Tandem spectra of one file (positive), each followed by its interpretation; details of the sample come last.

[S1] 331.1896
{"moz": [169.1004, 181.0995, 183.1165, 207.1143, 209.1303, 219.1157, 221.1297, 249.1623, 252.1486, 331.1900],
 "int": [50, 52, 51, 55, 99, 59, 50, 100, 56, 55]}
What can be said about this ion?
Composition C20H27O4+; not identified further. Eluted at 120 s.

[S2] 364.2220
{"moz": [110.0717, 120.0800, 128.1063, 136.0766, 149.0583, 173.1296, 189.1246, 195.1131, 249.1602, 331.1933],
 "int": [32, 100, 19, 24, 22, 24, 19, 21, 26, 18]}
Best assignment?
By mass alone: 128.1063 C7H14NO+, 120.0800 C8H10N+. Often a marker: 120.0800 (phenylalanine immonium); isomers are possible. Eluted at 120 s.

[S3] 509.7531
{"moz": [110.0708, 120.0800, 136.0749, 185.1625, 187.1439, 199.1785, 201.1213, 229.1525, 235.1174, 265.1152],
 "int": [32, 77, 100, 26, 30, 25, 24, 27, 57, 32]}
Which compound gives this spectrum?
By mass alone: 136.0749 C8H10NO+, 120.0800 C8H10N+, 110.0708 C5H8N3+. Often a marker: 136.0749 (tyrosine immonium), 120.0800 (phenylalanine immonium), 110.0708 (histidine immonium); isomers are possible. Eluted at 120 s.

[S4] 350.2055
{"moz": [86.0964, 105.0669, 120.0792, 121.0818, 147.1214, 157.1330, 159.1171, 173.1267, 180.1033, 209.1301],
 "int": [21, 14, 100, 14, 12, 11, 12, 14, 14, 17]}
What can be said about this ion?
Composition C18H28N3O4+; not identified further. A better scan would help confirm this. Eluted at 122 s.

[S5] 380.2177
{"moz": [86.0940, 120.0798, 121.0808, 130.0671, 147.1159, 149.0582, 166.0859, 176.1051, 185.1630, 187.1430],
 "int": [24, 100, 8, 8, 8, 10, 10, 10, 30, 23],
 "ann": ["", "C8H10N+", "", "", "C11H15+", "C9H9O2+", "C9H12NO2+", "", "C10H21N2O+", "C9H19N2O2+"]}
Annotation?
Best ion formula, uncertain: C19H30N3O5+. Eluted at 122 s.
Ranked candidates for C19H29N3O5 [M+H]+: Thr-Leu-Phe, CC(C)CC(NC(=O)C(N)C(C)O)C(=O)NC(Cc1ccccc1)C(=O)O, p=9% | Leu-Thr-Phe, CC(C)CC(N)C(=O)NC(C(=O)NC(Cc1ccccc1)C(=O)O)C(C)O, p=6% | Leu-Phe-Thr, CC(C)CC(N)C(=O)NC(Cc1ccccc1)C(=O)NC(C(=O)O)C(C)O, p=3% | Phe-Thr-Leu, CC(C)CC(NC(=O)C(NC(=O)C(N)Cc1ccccc1)C(C)O)C(=O)O, p=3% | something else, p=79%

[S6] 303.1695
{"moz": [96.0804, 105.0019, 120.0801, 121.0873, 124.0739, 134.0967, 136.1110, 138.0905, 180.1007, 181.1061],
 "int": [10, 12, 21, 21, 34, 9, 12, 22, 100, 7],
 "ann": ["C6H10N+", "", "C8H10N+", "C8H11N+•", "", "C9H12N+", "C9H14N+", "C8H12NO+", "C10H14NO2+", ""]}
What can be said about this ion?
C17H23N2O3+; most likely C17H22N2O3 as [M+H]+. No structure assigned. A better scan would help confirm this. Eluted at 123 s.

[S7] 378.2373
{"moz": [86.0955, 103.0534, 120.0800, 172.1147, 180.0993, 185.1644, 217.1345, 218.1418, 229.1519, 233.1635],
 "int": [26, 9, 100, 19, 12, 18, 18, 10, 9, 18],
 "ann": ["C5H12N+", "C8H7+", "C8H10N+", "", "", "C10H21N2O+", "", "", "", "C14H21N2O+"]}
Best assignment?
Tentatively Val-Leu-Phe, CC(C)CC(NC(=O)C(N)C(C)C)C(=O)NC(Cc1ccccc1)C(=O)O or a related isomer (C20H31N3O4, [M+H]+). Class: Polypeptides. Eluted at 123 s.

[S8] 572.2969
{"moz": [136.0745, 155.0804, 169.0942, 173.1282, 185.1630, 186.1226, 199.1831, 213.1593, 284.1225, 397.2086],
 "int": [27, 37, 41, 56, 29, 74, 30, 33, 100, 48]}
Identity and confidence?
By mass alone: 173.1282 C8H17N2O2+. Eluted at 123 s.

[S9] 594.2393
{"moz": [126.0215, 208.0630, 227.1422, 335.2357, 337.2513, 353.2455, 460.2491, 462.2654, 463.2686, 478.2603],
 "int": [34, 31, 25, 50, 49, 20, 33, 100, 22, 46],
 "ann": ["C2H8NO3S+", "C7H14NO4S+", "C16H19O+", "C24H31O+", "C24H33O+", "C24H33O2+", "", "", "", ""]}
Best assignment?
Best ion formula, uncertain: C26H44NO10S2+. Class: Steroids and steroid derivatives. Eluted at 124 s.
Ranked candidates for C26H43NO10S2 [M+H]+: CC(CCC(=O)NCCS(=O)(=O)O)C1CCC2C3C(O)C=C4CC(OS(=O)(=O)O)CCC4(C)C3CC(O)C12C, p=30% | something else, p=70%

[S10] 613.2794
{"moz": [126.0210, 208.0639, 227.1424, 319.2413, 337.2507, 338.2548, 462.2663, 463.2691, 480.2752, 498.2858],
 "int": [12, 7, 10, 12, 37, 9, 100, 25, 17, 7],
 "ann": ["C2H8NO3S+", "C7H14NO4S+", "C16H19O+", "", "", "", "C22H40NO9+", "", "", ""]}
What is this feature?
Tentatively 3-Sulfocholyltaurine, CC(CCC(=O)NCCS(=O)(=O)O)C1CCC2C3C(O)CC4CC(OS(=O)(=O)O)CCC4(C)C3CC(O)C12C or a related isomer (C26H45NO10S2, [M+NH4]+). Class: Steroids and steroid derivatives. Eluted at 125 s.
Ranked candidates for C26H45NO10S2 [M+NH4]+: 3-Sulfocholyltaurine, CC(CCC(=O)NCCS(=O)(=O)O)C1CCC2C3C(O)CC4CC(OS(=O)(=O)O)CCC4(C)C3CC(O)C12C, p=28% | CC(CCC(=O)NCCS(=O)(=O)O)C1CCC2C3C(OS(=O)(=O)O)CC4CC(O)CCC4(C)C3CC(O)C12C, p=14% | CC(CCC(=O)NCCS(=O)(=O)O)C1CCC2C3C(O)CC4CC(O)CCC4(C)C3CC(OS(=O)(=O)O)C12C (in silico), p=3% | something else, p=55%

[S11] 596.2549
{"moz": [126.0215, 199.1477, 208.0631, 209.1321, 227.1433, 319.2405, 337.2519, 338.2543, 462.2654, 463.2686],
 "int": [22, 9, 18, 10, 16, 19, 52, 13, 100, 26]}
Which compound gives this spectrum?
Composition C26H46NO10S2+; not identified further. Eluted at 126 s.

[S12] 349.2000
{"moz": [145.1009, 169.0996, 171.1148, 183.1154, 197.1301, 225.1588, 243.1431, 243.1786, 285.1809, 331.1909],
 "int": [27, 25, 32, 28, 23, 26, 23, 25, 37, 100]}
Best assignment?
C20H29O5+; most likely C20H28O5 as [M+H]+. No structure assigned. Eluted at 130 s.

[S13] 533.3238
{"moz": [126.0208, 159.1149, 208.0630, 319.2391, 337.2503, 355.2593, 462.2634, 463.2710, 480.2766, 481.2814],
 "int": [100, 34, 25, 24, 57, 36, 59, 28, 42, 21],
 "ann": ["C2H8NO3S+", "", "C7H14NO4S+", "C16H35N2O2S+", "", "", "C26H40NO4S+ (H9NO3 lost)", "C23H43O7S+ (C3H6N2 lost)", "C26H42NO5S+ (2 H2O + NH3 lost)", ""]}
What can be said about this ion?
[M+NH4]+ of C26H45NO7S; best candidate, uncertain: taurohyocholic acid, CC(CCC(=O)NCCS(=O)(=O)O)C1CCC2C3C(O)C(O)C4CC(O)CCC4(C)C3CCC12C. Class: Steroids and steroid derivatives. Eluted at 130 s.
Ranked candidates for C26H45NO7S [M+NH4]+: taurohyocholic acid, CC(CCC(=O)NCCS(=O)(=O)O)C1CCC2C3C(O)C(O)C4CC(O)CCC4(C)C3CCC12C, p=66% | CC(CCC(=O)NCCS(=O)(=O)O)C1CCC2C3(O)CCC4CC(O)CCC4(C)C3CC(O)C12C, p=5% | something else, p=29%

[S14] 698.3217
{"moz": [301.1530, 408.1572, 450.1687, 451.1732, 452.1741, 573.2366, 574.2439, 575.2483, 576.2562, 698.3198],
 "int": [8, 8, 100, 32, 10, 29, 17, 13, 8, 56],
 "ann": ["", "C19H26N3O5S+", "", "", "", "", "C30H40NO8S+", "C31H35N4O7+", "", "C35H48N5O8S+ (precursor)"]}
What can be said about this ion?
C35H48N5O8S+; most likely C35H47N5O8S as [M+H]+. No structure assigned. Eluted at 131 s.
Ranked candidates for C35H47N5O8S [M+H]+: C=CC1=C(C)C(Cc2[nH]c(Cc3[nH]c(CC4NC(=O)C(CC)=C4C)c(C)c3CCC(=O)O)c(CCC(=O)NCCS(=O)(=O)O)c2C)NC1=O (in silico), p=15% | something else, p=85%

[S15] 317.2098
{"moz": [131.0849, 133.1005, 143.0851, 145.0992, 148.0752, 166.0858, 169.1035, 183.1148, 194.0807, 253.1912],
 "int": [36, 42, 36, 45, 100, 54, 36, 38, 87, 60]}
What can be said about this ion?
C20H29O3+; most likely C20H28O3 as [M+H]+. No structure assigned. Some main peaks are unassigned, so the spectrum may be mixed. Eluted at 131 s.

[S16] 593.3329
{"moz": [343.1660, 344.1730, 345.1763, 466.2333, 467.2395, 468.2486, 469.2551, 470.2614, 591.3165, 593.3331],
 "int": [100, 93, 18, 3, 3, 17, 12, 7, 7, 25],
 "ann": ["C22H21N3O+•", "C22H22N3O+", "", "", "", "", "", "C26H36N3O5+", "", "C33H45N4O6+ (precursor)"]}
What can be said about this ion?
C33H45N4O6+; most likely C33H44N4O6 as [M+H]+. No structure assigned. Class: Tetrapyrroles and derivatives. Eluted at 132 s.
Ranked candidates for C33H44N4O6 [M+H]+: CCC1=C(C)C(=O)NC1CC1=NC(=Cc2[nH]c(CC3NC(=O)C(CC)C3C)c(C)c2CCC(=O)O)C(CCC(=O)O)=C1C (in silico), p=12% | CCC=C(C)C(Cc1[nH]c(C=C2N=C(CC3NC(=O)C(C)=C3CC)C(C)=C2CCC(=O)O)c(CCC(=O)O)c1C)NC=O, p=4% | something else, p=84%

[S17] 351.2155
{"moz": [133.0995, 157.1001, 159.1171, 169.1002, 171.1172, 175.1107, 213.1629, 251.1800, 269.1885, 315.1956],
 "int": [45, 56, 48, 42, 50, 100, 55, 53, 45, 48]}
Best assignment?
C20H31O5+; most likely C20H30O5 as [M+H]+. No structure assigned. Eluted at 132 s.

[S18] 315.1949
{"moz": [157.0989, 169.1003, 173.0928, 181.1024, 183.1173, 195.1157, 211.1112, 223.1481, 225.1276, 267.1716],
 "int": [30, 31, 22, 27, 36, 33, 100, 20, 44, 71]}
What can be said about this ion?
Composition C20H27O3+; not identified further. A better scan would help confirm this. Some main peaks are unassigned, so the spectrum may be mixed. Eluted at 133 s.

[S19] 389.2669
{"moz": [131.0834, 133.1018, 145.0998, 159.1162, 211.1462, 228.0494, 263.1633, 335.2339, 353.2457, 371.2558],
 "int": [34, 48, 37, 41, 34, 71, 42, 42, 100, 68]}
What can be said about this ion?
Composition C24H37O4+; not identified further. Eluted at 136 s.

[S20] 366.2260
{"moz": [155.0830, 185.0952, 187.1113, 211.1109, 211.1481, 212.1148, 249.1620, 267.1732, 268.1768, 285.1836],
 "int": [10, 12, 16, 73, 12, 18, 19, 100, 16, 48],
 "ann": ["", "C13H13O+", "C13H15O+", "", "", "", "C19H21+", "C19H23O+ (CH9NO4 lost)", "", "C19H25O2+ (CH7NO3 lost)"]}
What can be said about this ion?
C20H32NO5+; most likely C20H28O5 as [M+NH4]+. No structure assigned. Eluted at 137 s.
Ranked candidates for C20H28O5 [M+NH4]+: CC(CO)c1cc2c(cc1O)C1(C)C(O)CCC(C)(C(=O)O)C1CC2, p=8% | CC(O)(CO)c1ccc2c(c1)C(O)CC1C(C)(C(=O)O)CCCC21C (in silico), p=4% | something else, p=88%

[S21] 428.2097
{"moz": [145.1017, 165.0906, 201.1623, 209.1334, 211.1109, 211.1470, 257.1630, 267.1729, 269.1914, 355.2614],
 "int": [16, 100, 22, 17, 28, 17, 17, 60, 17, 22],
 "ann": ["", "C10H13O2+", "C15H21+", "", "C15H15O+", "C16H19+", "", "C19H23O+", "C16H29OS+", ""]}
Best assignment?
C21H34NO6S+; most likely C21H33NO6S as [M+H]+. No structure assigned. A better scan would help confirm this. Eluted at 140 s.
Ranked candidates for C21H33NO6S [M+H]+: Cc1c(C)c2c(c(C)c1O)CCC(C)(CCCC(C)C(=O)NCCS(=O)(=O)O)O2 (in silico), p=14% | something else, p=86%

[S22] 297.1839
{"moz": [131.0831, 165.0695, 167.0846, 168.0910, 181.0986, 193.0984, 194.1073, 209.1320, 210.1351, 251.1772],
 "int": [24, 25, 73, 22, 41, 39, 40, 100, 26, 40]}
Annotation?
Composition C20H25O2+; not identified further. A better scan would help confirm this. Eluted at 142 s.

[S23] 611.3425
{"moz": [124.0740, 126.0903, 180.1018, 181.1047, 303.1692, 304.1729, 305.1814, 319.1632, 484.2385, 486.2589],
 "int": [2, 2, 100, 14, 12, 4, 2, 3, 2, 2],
 "ann": ["", "", "C10H14NO2+", "", "C17H23N2O3+", "", "", "", "", ""]}
Which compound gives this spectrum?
Best ion formula, uncertain: C33H47N4O7+. Class: Tetrapyrroles and derivatives. Eluted at 143 s.

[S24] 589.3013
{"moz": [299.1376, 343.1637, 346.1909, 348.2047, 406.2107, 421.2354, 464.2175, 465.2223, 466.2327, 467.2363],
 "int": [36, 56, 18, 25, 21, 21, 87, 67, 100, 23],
 "ann": ["C17H19N2O3+", "C19H23N2O4+", "C22H24N3O+", "C22H26N3O+", "C24H28N3O3+", "", "", "C26H31N3O5+•", "C26H32N3O5+", ""]}
What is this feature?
C33H41N4O6+; most likely C33H40N4O6 as [M+H]+. No structure assigned. Eluted at 143 s.
Ranked candidates for C33H40N4O6 [M+H]+: CC=C1C(=CC2=NC(=Cc3[nH]c(CC4NC(=O)C(CC)=C4C)c(C)c3CCC(=O)O)C(CCC(=O)O)=C2C)NC(=O)C1C (in silico), p=13% | something else, p=87%

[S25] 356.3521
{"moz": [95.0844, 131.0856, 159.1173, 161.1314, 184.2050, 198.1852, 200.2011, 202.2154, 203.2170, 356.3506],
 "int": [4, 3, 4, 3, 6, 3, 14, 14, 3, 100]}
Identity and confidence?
Best ion formula, uncertain: C22H46NO2+. Eluted at 144 s.

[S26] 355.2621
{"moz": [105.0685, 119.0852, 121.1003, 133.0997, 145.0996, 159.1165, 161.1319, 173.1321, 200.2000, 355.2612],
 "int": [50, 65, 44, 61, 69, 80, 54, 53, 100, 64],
 "ann": ["C8H9+", "C9H11+", "C9H13+", "C10H13+", "C11H13+", "C12H15+", "C12H17+", "C13H17+", "", "C24H35O2+ (precursor)"]}
Best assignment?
C24H35O2+; most likely C24H38O4 as [M+H-2H2O]+. No structure assigned. A better scan would help confirm this. Eluted at 145 s.
Ranked candidates for C24H38O4 [M+H-2H2O]+: 12-Ketolithocholic acid, CC(CCC(=O)O)C1CCC2C3CCC4CC(O)CCC4(C)C3CC(=O)C12C, p=13% | 7-Ketoisodeoxycholic acid, CC(CCC(=O)O)C1CCC2C3C(=O)CC4CCCCC4(C)C3CC(O)C12C, p=9% | 3a,7k-chenodeoxy-cholic-acid, CC(CCC(=O)O)C1CCC2C3C(=O)CC4CC(O)CCC4(C)C3CCC12C, p=4% | something else, p=74%

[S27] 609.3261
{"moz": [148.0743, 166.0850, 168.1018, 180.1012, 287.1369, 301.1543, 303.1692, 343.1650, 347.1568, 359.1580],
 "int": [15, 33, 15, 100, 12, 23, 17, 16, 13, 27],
 "ann": ["C9H10NO+", "C9H12NO2+", "C9H14NO2+", "C10H14NO2+", "C16H19N2O3+", "C17H21N2O3+", "C17H23N2O3+", "C19H23N2O4+", "", "C19H23N2O5+"]}
Identity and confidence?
Best ion formula, uncertain: C33H45N4O7+. Class: Tetrapyrroles and derivatives. Eluted at 146 s.
Ranked candidates for C33H44N4O7 [M+H]+: CCC1=C(C)C(Cc2[nH]c(Cc3[nH]c(CC4NC(=O)C(C)=C4CCO)c(C)c3CCC(=O)O)c(CCC(=O)O)c2C)NC1=O, p=14% | something else, p=86%

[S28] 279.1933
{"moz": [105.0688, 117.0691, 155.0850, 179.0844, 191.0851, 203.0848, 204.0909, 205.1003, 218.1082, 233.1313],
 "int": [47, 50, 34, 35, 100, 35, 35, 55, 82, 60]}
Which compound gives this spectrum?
By mass alone: 117.0691 C9H9+, 105.0688 C8H9+. Eluted at 147 s.

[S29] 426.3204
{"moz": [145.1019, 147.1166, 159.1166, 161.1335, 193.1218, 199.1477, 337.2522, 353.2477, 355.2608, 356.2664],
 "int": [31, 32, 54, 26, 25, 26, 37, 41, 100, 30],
 "ann": ["", "C11H15+", "C12H15+", "", "C12H17O2+", "C15H19+", "C24H33O+ (H11NO4 lost)", "", "C24H35O2+ (H9NO3 lost)", ""]}
Best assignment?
[M+NH4]+ of C24H40O5; best candidate, uncertain: Muricholic acid, CC(CCC(=O)O)C1CCC2C3C(O)C(O)C4CC(O)CCC4(C)C3CCC12C. Eluted at 149 s.
Ranked candidates for C24H40O5 [M+NH4]+: Muricholic acid, CC(CCC(=O)O)C1CCC2C3C(O)C(O)C4CC(O)CCC4(C)C3CCC12C, p=68% | CC(CCC(=O)O)C1CCC2C3C(O)CC4CC(O)CCC4(C)C3C(O)CC12C, p=5% | something else, p=27%

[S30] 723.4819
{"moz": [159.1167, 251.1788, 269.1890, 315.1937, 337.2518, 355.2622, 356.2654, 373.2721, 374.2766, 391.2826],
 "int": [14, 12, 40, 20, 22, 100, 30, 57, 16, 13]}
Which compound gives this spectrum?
By mass alone: 159.1167 C12H15+. Eluted at 152 s.

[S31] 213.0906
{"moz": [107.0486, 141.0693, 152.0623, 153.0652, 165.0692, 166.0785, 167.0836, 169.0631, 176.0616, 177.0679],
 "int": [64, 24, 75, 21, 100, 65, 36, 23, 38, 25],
 "ann": ["C7H7O+", "C11H9+ (C3H4O2 lost)", "C12H8+•", "", "C13H9+ (CH4O2 lost)", "", "", "C12H9O+ (C2H4O lost)", "C14H8+•", ""]}
What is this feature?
Best ion formula, uncertain: C14H13O2+. The call may need more than this one scan. Eluted at 154 s.

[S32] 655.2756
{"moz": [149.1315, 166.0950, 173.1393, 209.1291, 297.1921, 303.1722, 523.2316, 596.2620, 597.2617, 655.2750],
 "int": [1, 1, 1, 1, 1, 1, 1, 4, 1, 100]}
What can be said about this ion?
Best ion formula, uncertain: C36H39N4O8+. A better scan would help confirm this. Eluted at 155 s.

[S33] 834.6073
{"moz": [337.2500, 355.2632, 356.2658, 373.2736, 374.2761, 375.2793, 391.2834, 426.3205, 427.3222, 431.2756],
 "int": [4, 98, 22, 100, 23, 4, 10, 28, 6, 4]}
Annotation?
Composition C48H84NO10+; not identified further. Eluted at 158 s.

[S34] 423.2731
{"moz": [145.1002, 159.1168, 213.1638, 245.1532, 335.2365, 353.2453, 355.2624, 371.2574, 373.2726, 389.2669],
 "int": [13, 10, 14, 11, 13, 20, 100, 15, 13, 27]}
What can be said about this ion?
Composition C24H39O6+; not identified further. Eluted at 159 s.

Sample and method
Source: Mus musculus
Acquired on: impact
Material: feces
Genotype: ApoE knockout
Study: ApoE-Knockout Mice Hypoxia Antibiotics
